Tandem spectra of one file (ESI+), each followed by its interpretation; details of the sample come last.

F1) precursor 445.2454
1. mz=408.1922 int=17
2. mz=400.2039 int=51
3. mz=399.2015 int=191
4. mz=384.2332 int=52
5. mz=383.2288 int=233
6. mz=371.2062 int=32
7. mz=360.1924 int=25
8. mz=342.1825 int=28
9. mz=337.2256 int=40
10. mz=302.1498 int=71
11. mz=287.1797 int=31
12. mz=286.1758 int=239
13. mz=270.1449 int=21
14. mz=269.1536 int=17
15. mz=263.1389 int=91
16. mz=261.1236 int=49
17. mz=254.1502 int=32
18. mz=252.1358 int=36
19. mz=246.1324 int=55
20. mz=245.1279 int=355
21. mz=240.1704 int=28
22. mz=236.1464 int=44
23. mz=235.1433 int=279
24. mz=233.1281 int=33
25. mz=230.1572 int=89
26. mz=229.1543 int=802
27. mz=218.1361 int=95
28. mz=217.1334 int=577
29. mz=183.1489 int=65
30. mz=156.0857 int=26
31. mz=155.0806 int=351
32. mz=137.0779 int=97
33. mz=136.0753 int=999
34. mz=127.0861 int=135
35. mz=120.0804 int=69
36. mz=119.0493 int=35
Losses from the precursor: C2H6O to 399.2015. By mass alone: 120.0804 C8H10N+. tR 5.0 min.

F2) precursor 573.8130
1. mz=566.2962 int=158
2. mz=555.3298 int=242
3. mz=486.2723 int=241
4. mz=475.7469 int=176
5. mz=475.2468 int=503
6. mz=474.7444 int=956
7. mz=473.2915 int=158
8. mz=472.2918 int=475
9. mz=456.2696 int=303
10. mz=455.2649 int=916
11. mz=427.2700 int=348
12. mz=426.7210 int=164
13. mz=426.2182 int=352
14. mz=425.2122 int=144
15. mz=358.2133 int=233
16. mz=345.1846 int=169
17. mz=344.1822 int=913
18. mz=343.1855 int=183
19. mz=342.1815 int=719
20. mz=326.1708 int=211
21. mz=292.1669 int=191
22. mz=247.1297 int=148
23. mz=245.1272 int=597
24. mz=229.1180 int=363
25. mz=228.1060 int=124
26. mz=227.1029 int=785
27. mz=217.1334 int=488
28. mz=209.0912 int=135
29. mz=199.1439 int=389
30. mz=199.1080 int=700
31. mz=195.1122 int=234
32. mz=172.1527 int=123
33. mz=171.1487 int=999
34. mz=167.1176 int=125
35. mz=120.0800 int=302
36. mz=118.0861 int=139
By mass alone: 120.0800 C8H10N+, 118.0861 C5H12NO2+. tR 5.0 min.

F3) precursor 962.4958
1. mz=962.4935 int=829 [C48H68N9O12+ (precursor)]
2. mz=887.4612 int=98 [C46H63N8O10+ (C2H5NO2 lost)]
3. mz=794.3954 int=73
4. mz=793.3956 int=361
5. mz=792.3927 int=883
6. mz=742.4024 int=55
7. mz=741.3944 int=161
8. mz=740.3968 int=234
9. mz=718.3607 int=54
10. mz=717.3580 int=93
11. mz=712.4012 int=68
12. mz=641.3335 int=90
13. mz=571.2968 int=112
14. mz=570.2899 int=275
15. mz=550.2733 int=76
16. mz=549.2735 int=256
17. mz=548.2708 int=999
18. mz=542.2918 int=71
19. mz=474.2328 int=54
20. mz=473.2377 int=167
21. mz=472.2282 int=73
22. mz=471.2252 int=211
23. mz=415.2344 int=72
24. mz=397.2158 int=66
25. mz=387.2394 int=91
26. mz=327.1758 int=88
27. mz=326.1729 int=584
28. mz=322.1772 int=106
29. mz=268.1646 int=127 [C13H22N3O3+]
30. mz=245.1255 int=171
31. mz=244.1274 int=60
32. mz=230.1116 int=54
33. mz=229.1545 int=116 [C11H21N2O3+]
34. mz=227.1022 int=382
35. mz=217.1329 int=174 [C13H17N2O+]
36. mz=171.1128 int=53 [C8H15N2O2+]
Likely formula C48H67N9O12 ([M+H]+, ion C48H68N9O12+). Likely class: Carboxylic acids and derivatives. tR 5.0 min.
Candidates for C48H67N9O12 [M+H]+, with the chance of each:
- CC(NC(=O)C(N)C(C)C)C(=O)N1CCCC1C(=O)NC(Cc1ccccc1)C(=O)N1CCCC1C(=O)NC(CCC(=O)O)C(=O)NC(C(=O)NC(Cc1ccccc1)C(=O)NCC(=O)O)C(C)C (in silico), p=0.14
- other, p=0.86

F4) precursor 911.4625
1. mz=911.4606 int=999 [C46H64N8NaO10+ (precursor)]
2. mz=909.3792 int=15
3. mz=853.4846 int=25
4. mz=852.4790 int=29
5. mz=799.3783 int=18
6. mz=798.3724 int=67
7. mz=639.3557 int=14
8. mz=638.3505 int=26
9. mz=590.2852 int=21
10. mz=583.3383 int=19
11. mz=529.3033 int=18
12. mz=528.3096 int=26
13. mz=505.2809 int=15
14. mz=440.2499 int=22
15. mz=427.2332 int=14
16. mz=361.1875 int=17
17. mz=360.1979 int=18
18. mz=318.1655 int=25
19. mz=312.1910 int=29
20. mz=309.1530 int=17
21. mz=284.1259 int=33
22. mz=245.1186 int=30
23. mz=244.1274 int=63
24. mz=230.1129 int=35
25. mz=229.1537 int=48
26. mz=228.1394 int=16
27. mz=218.1209 int=15
28. mz=217.1396 int=25
29. mz=217.1186 int=54
30. mz=215.1398 int=53
31. mz=212.1058 int=24 [C14H14NO+]
32. mz=211.1452 int=32
33. mz=183.1494 int=21 [C10H19N2O+]
34. mz=181.0999 int=14 [C14H13+]
35. mz=169.1314 int=19
36. mz=167.0845 int=16 [C13H11+]
Likely formula C46H64N8O10 ([M+Na]+, ion C46H64N8NaO10+). Another ion of the same compound would help confirm this. tR 5.1 min.

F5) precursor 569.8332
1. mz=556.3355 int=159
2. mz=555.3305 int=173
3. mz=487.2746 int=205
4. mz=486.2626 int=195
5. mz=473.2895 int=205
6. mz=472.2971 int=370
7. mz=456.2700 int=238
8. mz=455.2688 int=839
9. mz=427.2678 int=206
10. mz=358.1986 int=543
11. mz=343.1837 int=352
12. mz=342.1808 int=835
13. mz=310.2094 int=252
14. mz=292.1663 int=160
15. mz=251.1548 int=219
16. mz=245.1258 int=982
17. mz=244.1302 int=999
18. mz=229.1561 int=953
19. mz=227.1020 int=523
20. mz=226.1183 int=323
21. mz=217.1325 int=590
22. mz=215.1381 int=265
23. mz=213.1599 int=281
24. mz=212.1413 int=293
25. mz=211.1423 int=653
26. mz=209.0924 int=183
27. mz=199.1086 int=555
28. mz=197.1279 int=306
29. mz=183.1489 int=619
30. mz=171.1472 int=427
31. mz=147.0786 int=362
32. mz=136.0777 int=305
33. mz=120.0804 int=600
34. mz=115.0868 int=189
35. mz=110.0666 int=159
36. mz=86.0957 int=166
By mass alone: 120.0804 C8H10N+, 115.0868 C5H11N2O+, 86.0957 C5H12N+. tR 5.2 min.

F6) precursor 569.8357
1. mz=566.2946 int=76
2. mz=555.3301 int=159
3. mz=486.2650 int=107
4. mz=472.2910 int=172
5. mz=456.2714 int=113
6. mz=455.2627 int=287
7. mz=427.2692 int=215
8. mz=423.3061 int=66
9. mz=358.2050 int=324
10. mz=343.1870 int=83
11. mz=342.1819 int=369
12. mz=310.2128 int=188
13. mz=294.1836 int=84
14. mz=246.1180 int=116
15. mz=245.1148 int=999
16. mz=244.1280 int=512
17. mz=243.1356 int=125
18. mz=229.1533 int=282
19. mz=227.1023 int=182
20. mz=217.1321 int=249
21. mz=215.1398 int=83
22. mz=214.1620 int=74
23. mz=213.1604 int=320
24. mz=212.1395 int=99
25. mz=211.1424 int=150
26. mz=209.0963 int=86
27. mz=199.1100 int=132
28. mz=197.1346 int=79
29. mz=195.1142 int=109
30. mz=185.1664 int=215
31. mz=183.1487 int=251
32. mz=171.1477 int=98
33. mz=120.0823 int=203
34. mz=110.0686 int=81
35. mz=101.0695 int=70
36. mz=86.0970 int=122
By mass alone: 101.0695 C4H9N2O+, 86.0970 C5H12N+. tR 5.2 min.

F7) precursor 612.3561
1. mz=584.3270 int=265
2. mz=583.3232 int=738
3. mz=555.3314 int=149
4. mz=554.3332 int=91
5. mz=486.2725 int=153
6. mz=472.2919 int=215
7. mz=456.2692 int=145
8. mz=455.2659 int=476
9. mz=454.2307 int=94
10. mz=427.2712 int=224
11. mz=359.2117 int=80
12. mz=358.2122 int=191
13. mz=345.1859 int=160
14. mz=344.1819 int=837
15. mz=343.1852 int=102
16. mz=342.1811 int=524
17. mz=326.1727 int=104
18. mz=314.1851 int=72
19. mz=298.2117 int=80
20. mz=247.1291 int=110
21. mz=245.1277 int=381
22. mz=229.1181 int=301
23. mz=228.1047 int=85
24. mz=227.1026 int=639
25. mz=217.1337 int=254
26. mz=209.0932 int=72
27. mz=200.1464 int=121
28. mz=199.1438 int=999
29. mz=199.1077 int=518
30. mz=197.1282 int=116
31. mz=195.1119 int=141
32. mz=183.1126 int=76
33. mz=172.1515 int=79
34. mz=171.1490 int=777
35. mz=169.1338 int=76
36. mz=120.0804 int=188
By mass alone: 169.1338 C9H17N2O+, 120.0804 C8H10N+. tR 5.3 min.

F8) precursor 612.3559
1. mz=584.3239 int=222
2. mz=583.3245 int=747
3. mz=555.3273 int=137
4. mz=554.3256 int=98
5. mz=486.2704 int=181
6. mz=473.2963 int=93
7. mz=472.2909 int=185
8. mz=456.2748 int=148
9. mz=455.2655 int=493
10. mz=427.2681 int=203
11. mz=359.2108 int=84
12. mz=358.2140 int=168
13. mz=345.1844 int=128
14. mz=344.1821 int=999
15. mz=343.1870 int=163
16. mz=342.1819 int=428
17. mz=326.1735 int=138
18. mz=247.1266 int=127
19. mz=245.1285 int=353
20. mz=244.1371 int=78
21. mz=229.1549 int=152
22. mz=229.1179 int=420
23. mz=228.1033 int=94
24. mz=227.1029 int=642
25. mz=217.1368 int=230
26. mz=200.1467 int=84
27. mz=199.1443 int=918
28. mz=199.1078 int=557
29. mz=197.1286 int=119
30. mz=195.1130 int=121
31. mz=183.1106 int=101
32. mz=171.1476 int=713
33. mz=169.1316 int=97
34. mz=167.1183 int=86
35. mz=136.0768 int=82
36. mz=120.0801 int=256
Losses from the precursor: C2H4 to 584.3239. By mass alone: 167.1183 C9H15N2O+, 120.0801 C8H10N+. tR 5.3 min.

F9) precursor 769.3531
1. mz=769.3517 int=999 [C39H50N6NaO9+ (precursor)]
2. mz=767.3994 int=9
3. mz=673.3045 int=31
4. mz=672.3026 int=71
5. mz=668.8901 int=10
6. mz=668.4000 int=14
7. mz=654.2968 int=9
8. mz=627.3074 int=12
9. mz=626.2961 int=26
10. mz=527.2803 int=28
11. mz=509.2413 int=11
12. mz=473.2775 int=11
13. mz=453.2476 int=9
14. mz=398.1735 int=15
15. mz=383.2326 int=11
16. mz=376.1921 int=10
17. mz=344.1840 int=12
18. mz=340.1597 int=12
19. mz=326.2090 int=12
20. mz=284.1238 int=9
21. mz=263.1400 int=15
22. mz=245.1177 int=24
23. mz=244.1266 int=18
24. mz=233.1295 int=17
25. mz=230.1570 int=14
26. mz=230.1128 int=25
27. mz=229.1548 int=62
28. mz=226.1199 int=9
29. mz=217.1349 int=14
30. mz=215.1396 int=12
31. mz=211.1421 int=21
32. mz=205.1184 int=15
33. mz=197.1278 int=14
34. mz=183.1496 int=22 [C10H19N2O+]
35. mz=169.1334 int=12 [C9H17N2O+]
36. mz=155.0825 int=10
Likely formula C39H50N6O9 ([M+Na]+, ion C39H50N6NaO9+). Likely class: Polypeptides. Another ion of the same compound would help confirm this. tR 5.3 min.

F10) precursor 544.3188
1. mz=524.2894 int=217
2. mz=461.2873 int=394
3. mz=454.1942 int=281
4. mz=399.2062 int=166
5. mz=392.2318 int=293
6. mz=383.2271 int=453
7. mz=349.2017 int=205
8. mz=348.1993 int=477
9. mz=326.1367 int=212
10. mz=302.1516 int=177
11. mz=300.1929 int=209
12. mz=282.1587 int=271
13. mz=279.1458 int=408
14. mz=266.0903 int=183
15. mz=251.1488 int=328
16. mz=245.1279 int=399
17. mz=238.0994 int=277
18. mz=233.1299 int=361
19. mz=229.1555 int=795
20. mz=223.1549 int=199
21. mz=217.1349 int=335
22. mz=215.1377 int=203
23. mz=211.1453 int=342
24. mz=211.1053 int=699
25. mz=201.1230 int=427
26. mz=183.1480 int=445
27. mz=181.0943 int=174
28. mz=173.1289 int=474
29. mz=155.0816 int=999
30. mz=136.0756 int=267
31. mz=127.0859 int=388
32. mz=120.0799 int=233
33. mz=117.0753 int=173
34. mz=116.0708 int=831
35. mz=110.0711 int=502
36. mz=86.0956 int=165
By mass alone: 116.0708 C5H10NO2+, 86.0956 C5H12N+. tR 5.3 min.

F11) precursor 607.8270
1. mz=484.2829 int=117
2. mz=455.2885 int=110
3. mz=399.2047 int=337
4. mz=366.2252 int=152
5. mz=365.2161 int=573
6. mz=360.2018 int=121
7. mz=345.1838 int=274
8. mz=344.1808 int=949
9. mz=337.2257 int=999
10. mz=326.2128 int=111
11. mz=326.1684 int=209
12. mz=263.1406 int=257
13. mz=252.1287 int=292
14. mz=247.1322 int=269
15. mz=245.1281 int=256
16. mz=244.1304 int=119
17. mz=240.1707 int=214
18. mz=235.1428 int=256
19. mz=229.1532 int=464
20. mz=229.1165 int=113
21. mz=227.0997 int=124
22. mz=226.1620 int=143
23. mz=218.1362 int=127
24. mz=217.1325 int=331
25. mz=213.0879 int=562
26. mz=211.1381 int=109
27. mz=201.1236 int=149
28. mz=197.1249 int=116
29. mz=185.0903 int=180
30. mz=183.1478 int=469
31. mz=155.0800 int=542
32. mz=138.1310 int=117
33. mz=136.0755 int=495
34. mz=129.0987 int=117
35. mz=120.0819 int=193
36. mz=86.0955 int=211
By mass alone: 86.0955 C5H12N+. tR 5.5 min.

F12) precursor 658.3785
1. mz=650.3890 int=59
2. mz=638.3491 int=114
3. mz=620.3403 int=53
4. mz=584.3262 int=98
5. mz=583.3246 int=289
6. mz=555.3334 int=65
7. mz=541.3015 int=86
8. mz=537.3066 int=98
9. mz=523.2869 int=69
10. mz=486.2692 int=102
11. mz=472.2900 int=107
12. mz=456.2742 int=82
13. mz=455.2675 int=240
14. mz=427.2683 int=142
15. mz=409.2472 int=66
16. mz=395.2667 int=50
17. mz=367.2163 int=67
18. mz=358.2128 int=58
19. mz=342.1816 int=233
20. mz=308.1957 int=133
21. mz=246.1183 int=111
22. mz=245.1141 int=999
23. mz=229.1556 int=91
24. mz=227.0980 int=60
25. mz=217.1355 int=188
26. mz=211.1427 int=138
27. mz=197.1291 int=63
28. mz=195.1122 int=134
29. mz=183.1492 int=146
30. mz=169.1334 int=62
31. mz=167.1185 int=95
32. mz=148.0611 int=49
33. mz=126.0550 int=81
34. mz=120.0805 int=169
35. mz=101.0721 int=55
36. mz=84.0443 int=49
By mass alone: 167.1185 C9H15N2O+, 120.0805 C8H10N+. tR 5.6 min.

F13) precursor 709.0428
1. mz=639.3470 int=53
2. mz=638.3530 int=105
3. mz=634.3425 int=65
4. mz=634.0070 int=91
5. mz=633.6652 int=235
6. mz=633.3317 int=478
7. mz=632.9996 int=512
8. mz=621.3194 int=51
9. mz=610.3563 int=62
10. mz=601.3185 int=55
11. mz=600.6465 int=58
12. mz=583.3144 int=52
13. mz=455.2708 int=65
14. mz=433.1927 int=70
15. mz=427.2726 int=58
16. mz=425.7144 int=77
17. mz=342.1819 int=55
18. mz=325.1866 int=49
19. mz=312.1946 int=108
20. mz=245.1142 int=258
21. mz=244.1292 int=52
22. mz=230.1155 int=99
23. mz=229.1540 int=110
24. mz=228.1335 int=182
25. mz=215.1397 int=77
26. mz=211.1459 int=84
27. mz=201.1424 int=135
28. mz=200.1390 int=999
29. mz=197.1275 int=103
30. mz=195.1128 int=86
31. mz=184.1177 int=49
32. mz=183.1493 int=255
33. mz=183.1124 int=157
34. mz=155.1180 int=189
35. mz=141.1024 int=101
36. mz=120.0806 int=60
By mass alone: 155.1180 C8H15N2O+, 141.1024 C7H13N2O+, 120.0806 C8H10N+. tR 5.6 min.

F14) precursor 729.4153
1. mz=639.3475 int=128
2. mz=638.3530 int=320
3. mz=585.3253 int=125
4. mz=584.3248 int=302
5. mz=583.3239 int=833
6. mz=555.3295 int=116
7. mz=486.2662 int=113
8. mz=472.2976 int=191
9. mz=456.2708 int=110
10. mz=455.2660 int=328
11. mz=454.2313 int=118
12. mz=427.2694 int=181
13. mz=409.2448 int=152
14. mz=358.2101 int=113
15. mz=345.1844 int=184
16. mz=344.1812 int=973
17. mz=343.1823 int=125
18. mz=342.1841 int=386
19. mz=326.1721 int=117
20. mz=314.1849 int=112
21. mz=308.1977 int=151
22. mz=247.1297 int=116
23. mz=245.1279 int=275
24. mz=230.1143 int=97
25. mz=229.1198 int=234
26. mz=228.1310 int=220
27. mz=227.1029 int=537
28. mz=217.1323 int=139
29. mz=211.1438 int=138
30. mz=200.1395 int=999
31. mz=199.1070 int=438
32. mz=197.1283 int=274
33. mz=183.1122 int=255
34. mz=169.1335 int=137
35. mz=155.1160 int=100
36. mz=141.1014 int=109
Losses from the precursor: C3H9NO2 to 638.3530. tR 5.7 min.

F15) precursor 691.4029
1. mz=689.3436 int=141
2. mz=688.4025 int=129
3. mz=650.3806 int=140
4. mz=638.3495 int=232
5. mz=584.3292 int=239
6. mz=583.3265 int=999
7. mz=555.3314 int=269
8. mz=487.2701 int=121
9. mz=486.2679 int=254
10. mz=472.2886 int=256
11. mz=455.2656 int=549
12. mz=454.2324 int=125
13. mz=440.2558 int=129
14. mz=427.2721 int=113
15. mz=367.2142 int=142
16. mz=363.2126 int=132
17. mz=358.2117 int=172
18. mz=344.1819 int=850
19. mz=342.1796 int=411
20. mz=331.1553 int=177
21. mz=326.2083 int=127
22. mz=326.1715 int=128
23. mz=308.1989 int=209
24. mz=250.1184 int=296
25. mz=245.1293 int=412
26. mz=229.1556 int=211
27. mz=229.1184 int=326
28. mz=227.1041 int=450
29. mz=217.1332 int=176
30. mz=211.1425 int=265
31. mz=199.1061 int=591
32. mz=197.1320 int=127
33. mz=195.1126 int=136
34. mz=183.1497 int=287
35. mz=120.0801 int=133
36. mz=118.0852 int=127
By mass alone: 120.0801 C8H10N+, 118.0852 C5H12NO2+. tR 5.8 min.

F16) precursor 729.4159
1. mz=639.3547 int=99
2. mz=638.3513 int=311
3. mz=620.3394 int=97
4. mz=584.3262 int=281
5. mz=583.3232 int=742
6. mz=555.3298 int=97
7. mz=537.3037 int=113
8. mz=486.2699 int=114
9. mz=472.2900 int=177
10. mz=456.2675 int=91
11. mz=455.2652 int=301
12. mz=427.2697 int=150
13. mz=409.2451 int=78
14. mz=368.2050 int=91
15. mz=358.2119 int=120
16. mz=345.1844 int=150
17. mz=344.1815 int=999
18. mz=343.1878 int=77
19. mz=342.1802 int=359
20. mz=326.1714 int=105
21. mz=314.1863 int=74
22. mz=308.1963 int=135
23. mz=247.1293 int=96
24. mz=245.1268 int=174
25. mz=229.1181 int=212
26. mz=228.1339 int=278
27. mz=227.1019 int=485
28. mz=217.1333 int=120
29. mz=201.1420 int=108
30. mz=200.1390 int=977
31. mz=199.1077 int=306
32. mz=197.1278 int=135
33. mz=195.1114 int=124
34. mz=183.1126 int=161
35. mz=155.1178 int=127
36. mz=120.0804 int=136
Losses from the precursor: C3H9NO2 to 638.3513. By mass alone: 120.0804 C8H10N+. tR 5.8 min.

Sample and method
Species: Staphylococcus aureus
Instrument: impact
Sample: time: 2.0 h; strain: TCH1516; method: positive polarity, MS2; medium: CA-MHB
Project: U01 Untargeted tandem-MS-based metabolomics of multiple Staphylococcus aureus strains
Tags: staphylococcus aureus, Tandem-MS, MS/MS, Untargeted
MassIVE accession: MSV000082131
